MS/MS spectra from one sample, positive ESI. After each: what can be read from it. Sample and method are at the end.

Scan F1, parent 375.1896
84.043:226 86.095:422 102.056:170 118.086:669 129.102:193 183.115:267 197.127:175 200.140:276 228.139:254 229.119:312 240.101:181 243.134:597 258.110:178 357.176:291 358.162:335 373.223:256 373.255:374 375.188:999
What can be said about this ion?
Best ion formula, uncertain: C15H27N4O7+. (p = 0.55). Retention time: 1.6 min.
Candidates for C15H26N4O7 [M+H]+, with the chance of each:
- Gln-Glu-Val, CC(C)C(NC(=O)C(CCC(=O)O)NC(=O)C(N)CCC(N)=O)C(=O)O: 5%
- Glu-Leu-Asn, CC(C)CC(NC(=O)C(N)CCC(=O)O)C(=O)NC(CC(N)=O)C(=O)O: 4%
- CC(NC(=O)CN)C(=O)NC(CCC(=O)O)C(=O)NC(C(=O)O)C(C)C (in silico): 3%
- not listed: 88%
Fragment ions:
- m/z 375.188 C15H27N4O7+ precursor
- m/z 358.162 C15H24N3O7+
- m/z 357.176 C15H25N4O6+
- m/z 243.134 C11H19N2O4+
- m/z 240.101 C13H12N4O+•
- m/z 229.119 C10H17N2O4+
- m/z 200.140 C9H18N3O2+
- m/z 129.102 C6H13N2O+
- m/z 118.086 C5H12NO2+
- m/z 102.056 C4H8NO2+

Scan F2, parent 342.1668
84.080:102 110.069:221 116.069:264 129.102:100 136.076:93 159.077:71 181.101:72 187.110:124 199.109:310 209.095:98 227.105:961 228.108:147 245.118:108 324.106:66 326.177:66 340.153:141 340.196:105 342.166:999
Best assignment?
Best ion formula, uncertain: C15H24N3O6+. A better scan would help confirm this. (p = 0.70). Retention time: 1.6 min.
Fragment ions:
- m/z 342.166 C15H24N3O6+ precursor
- m/z 227.105 C13H13N3O+•
- m/z 209.095 C13H11N3+•
- m/z 199.109 C9H15N2O3+
- m/z 187.110 C11H13N3+•
- m/z 181.101 C14H13+
- m/z 159.077 C6H11N2O3+
- m/z 136.076 C8H10NO+
- m/z 129.102 C6H13N2O+

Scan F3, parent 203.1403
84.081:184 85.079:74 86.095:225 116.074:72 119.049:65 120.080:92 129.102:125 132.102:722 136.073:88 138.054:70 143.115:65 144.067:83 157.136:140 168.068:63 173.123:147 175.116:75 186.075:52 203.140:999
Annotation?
C9H19N2O3+; most likely C9H18N2O3 as [M+H]+. No structure assigned. Likely class: Carboxylic acids and derivatives. (p = 0.78). Retention time: 1.6 min.
Candidates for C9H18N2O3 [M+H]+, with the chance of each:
- Ala-Ile, CCC(C)C(NC(=O)C(C)N)C(=O)O: 14%
- Ala-Leu, CC(C)CC(NC(=O)C(C)N)C(=O)O: 14%
- not listed: 72%
Fragment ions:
- m/z 203.140 C9H19N2O3+ precursor
- m/z 132.102 C6H14NO2+
- m/z 129.102 C6H13N2O+
- m/z 120.080 C8H10N+
- m/z 84.081 C5H10N+

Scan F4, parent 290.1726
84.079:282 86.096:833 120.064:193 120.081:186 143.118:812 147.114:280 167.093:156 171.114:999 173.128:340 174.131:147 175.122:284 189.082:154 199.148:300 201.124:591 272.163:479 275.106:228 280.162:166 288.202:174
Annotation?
Best ion formula, uncertain: C12H24N3O5+. Retention time: 1.6 min.

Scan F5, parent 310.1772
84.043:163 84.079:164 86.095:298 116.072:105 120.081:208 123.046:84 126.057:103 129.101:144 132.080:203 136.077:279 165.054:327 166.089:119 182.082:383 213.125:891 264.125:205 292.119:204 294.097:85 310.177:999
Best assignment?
Best ion formula, uncertain: C15H24N3O4+. A better scan would help confirm this. (p = 0.70). Retention time: 1.6 min.
Candidates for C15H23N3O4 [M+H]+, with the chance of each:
- Pro-Pro-Pro, O=C(O)C1CCCN1C(=O)C1CCCN1C(=O)C1CCCN1: 19%
- not listed: 81%
Fragment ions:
- m/z 310.177 C15H24N3O4+ precursor
- m/z 213.125 C13H15N3+•
- m/z 182.082 C9H12NO3+
- m/z 165.054 C9H9O3+
- m/z 136.077 C8H10NO+
- m/z 132.080 C9H10N+
- m/z 120.081 C8H10N+
- m/z 84.043 C4H6NO+

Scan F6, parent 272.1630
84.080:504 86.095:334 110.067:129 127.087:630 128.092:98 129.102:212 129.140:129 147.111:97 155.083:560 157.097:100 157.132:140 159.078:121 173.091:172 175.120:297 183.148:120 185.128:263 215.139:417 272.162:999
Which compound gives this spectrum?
Unknown. Retention time: 1.6 min.

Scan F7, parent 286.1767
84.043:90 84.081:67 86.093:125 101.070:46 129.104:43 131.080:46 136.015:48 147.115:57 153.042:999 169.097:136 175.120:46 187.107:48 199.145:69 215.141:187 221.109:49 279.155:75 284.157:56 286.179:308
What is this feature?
C13H24N3O4+; most likely C13H23N3O4 as [M+H]+. No structure assigned. A better scan would help confirm this. (p = 0.76). Retention time: 1.6 min.
Candidates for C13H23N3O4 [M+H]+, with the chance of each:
- Ala-Pro-Val, CC(N)C(=O)N1CCCC1C(=O)NC(C(=O)O)C(C)C: 47%
- not listed: 53%
Fragment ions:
- m/z 286.179 C13H24N3O4+ precursor
- m/z 215.141 C13H17N3+•
- m/z 199.145 C10H19N2O2+
- m/z 187.107 C8H15N2O3+
- m/z 169.097 C8H13N2O2+
- m/z 153.042 C7H7NO3+•
- m/z 101.070 C4H9N2O+
- m/z 84.081 C5H10N+
- m/z 84.043 C4H6NO+

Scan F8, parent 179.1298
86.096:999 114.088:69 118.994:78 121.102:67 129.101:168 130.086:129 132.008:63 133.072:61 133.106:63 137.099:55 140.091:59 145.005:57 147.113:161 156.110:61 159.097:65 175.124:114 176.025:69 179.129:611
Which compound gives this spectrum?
Small ions: 121.102 C9H13+, 86.096 C5H12N+. Often a marker: 86.096 (leucine or isoleucine immonium); isomers are possible. Retention time: 1.5 min.

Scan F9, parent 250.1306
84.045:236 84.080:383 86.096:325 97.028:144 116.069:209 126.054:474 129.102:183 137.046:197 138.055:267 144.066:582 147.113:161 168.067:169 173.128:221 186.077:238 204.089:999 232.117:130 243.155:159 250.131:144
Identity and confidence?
Best ion formula, uncertain: C10H20NO6+. A better scan would help confirm this. Retention time: 1.6 min.

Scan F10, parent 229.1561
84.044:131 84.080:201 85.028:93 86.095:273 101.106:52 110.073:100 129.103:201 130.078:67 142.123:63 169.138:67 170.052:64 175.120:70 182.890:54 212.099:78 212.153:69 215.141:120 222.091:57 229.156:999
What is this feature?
The ion is C11H21N2O3+. A better scan would help confirm this. Retention time: 1.6 min.

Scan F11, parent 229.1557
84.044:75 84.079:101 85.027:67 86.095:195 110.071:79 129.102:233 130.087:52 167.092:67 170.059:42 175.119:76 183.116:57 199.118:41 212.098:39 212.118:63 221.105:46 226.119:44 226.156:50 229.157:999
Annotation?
Small ions: 130.087 C6H12NO2+, 84.044 C4H6NO+. Often a marker: 84.044 (glutamate or glutamine fragment); isomers are possible. Retention time: 1.6 min.

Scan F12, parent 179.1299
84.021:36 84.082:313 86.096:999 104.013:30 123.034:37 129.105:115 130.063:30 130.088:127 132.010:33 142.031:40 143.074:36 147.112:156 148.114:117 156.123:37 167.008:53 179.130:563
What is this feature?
Small ions: 86.096 C5H12N+, 84.082 C5H10N+. Often a marker: 86.096 (leucine or isoleucine immonium), 84.082 (lysine or pipecolate immonium); isomers are possible. Retention time: 1.6 min.

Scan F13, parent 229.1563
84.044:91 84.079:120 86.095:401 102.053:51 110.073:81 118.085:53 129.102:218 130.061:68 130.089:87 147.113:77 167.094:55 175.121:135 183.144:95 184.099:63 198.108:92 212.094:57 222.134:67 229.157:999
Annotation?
Small ions: 147.113 C6H15N2O2+, 84.044 C4H6NO+. Often a marker: 84.044 (glutamate or glutamine fragment); isomers are possible. Retention time: 1.6 min.

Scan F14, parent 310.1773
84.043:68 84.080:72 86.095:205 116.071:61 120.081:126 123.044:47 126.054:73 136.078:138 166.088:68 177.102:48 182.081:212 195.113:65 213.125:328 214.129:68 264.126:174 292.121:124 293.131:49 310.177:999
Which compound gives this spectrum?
Best ion formula, uncertain: C15H24N3O4+. A better scan would help confirm this. Retention time: 1.6 min.

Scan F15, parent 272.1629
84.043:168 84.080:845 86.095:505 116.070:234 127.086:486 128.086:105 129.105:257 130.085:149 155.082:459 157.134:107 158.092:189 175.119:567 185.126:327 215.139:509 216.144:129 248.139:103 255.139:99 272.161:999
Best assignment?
Small ions: 157.134 C8H17N2O+, 116.070 C5H10NO2+. Retention time: 1.6 min.

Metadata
Species: Mus musculus
Instrument: maXis
Strain: C57Bl/6
Health: obese no IgA
Material: feces
Genotype: Iga knockout
Antibiotics: none
Treatment: high-fat diet
Method: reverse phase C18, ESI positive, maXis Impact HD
Time: 11 months
Extract: ethanol-water (9:1)
Project: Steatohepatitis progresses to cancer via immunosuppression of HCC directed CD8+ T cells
